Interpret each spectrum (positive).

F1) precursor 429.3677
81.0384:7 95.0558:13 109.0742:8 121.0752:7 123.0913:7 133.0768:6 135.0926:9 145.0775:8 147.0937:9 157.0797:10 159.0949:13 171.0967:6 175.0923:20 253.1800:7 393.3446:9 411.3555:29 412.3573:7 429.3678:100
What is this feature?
Mass differences fit H2O to 411.3555. Small ions: 123.0913 C7H11N2+. Formula: undetermined. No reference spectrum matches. Observed at 419 s.

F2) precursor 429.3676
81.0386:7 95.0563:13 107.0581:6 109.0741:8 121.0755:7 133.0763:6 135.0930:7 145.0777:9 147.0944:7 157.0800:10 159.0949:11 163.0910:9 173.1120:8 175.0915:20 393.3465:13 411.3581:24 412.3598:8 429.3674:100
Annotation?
Mass differences fit 2 H2O to 393.3465. Small ions: 133.0763 C8H9N2+, 121.0755 C7H9N2+. Formula: undetermined. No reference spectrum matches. Observed at 420 s.

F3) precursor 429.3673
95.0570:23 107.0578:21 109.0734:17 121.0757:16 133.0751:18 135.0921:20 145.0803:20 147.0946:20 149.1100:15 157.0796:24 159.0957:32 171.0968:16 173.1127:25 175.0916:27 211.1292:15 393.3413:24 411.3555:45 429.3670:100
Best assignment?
Mass differences fit H2O to 411.3555. Small ions: 135.0921 C8H11N2+, 121.0757 C7H9N2+. Formula: undetermined. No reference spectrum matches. Observed at 422 s.

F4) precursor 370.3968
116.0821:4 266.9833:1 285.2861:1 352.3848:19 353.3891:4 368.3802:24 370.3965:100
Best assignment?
Mass differences fit H2O to 352.3848. Small ions: 116.0821 C4H10N3O+. Formula: undetermined. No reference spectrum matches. Observed at 437 s.

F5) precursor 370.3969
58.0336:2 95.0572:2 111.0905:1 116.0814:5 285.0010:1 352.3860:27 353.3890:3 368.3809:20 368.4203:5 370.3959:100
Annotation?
Mass differences fit H2O to 352.3860. Small ions: 116.0814 C4H10N3O+. Formula: undetermined. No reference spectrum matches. Observed at 439 s.

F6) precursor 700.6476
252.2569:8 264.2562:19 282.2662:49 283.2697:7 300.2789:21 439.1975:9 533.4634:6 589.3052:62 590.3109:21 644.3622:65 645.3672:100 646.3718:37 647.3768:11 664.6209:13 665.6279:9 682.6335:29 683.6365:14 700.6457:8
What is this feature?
Tentative composition C42H86NO6+. A better scan would help confirm this. Some main peaks are unassigned, so the spectrum may be mixed. Observed at 442 s.

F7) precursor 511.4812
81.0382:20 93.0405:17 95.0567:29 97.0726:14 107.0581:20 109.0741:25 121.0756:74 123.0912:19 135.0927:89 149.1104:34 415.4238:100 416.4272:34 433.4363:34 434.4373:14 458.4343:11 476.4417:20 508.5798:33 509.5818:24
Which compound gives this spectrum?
Small ions: 123.0912 C7H11N2+, 121.0756 C7H9N2+. Formula: undetermined. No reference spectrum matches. Observed at 443 s.

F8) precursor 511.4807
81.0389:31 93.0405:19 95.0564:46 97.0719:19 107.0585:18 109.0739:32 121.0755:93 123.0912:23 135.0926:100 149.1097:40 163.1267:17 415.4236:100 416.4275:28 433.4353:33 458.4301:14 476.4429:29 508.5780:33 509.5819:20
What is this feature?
Mass differences fit H2O + NH3 to 476.4429. Small ions: 123.0912 C7H11N2+, 121.0755 C7H9N2+. Formula: undetermined. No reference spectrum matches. Observed at 448 s.

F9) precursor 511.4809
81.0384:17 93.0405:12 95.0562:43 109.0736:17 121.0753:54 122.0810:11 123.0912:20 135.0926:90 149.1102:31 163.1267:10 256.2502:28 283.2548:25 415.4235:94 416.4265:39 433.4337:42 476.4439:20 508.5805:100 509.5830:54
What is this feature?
Mass differences fit H2O + NH3 to 476.4439, C6H6 to 433.4337. Small ions: 123.0912 C7H11N2+. Formula: undetermined. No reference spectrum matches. Observed at 450 s.

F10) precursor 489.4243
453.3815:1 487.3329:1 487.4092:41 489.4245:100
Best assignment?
Candidate ion formulas, none certain: C31H57N2S+ (score 0.16, explains 59%). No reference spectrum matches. Observed at 456 s.

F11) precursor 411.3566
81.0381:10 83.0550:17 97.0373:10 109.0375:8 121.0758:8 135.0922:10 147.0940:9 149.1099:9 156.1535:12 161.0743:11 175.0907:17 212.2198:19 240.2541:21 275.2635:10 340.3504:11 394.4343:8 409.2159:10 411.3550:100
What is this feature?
Small ions: 121.0758 C7H9N2+. Formula: undetermined. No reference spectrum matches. Observed at 473 s.

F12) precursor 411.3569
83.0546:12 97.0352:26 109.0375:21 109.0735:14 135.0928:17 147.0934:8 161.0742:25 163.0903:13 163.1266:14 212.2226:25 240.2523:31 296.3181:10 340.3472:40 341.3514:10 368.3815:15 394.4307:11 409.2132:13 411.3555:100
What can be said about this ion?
Formula: undetermined. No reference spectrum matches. Observed at 476 s.

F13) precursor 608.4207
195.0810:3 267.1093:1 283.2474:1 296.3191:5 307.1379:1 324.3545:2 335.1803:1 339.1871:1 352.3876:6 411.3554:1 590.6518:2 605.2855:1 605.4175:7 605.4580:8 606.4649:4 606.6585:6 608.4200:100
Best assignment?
Tentative composition C36H60NNaO3P+. Another ion of the same compound would help confirm this. Observed at 476 s.

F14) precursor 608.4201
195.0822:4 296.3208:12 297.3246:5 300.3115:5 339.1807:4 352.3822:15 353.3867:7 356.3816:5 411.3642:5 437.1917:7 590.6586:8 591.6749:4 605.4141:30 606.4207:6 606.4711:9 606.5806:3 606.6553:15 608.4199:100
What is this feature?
Tentative composition C36H60NNaO3P+. Another ion of the same compound would help confirm this. Observed at 478 s.

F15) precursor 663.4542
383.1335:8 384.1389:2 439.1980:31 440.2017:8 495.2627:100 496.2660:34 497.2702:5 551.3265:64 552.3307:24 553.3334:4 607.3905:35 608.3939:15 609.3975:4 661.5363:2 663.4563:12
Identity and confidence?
Ion formula C42H64O4P+; adduct and structure open. A better scan would help confirm this. Observed at 499 s.

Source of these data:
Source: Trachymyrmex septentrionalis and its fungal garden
Instrument: impact HD
Run details: latitude and longitude as deposited: 34.93 N, 79.35 W; extract: dichloromethane:methanol 2:1; material: fungus garden
Title: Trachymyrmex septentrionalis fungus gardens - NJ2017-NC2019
